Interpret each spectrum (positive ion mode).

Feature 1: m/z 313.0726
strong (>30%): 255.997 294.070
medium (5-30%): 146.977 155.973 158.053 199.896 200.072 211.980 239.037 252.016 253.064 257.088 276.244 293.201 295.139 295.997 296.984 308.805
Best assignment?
Tentative composition C17H14ClN2O2+. A better scan would help confirm this. Some main peaks are unassigned, so the spectrum may be mixed. Elutes at 2.0 min.

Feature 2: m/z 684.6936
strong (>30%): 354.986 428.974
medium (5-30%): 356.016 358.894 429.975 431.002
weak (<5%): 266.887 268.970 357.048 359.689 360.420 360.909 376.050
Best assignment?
Reads as inorganic or metal-containing ion. Elutes at 17.7 min.

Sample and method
Source: Fungi
MS platform: amaZon X
Preparation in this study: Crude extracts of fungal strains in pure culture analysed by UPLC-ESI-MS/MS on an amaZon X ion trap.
Setting: root endosphere isolate
Material: crude extract of pure fungal culture
Method: UPLC-ESI-MS/MS, amaZon X
Title: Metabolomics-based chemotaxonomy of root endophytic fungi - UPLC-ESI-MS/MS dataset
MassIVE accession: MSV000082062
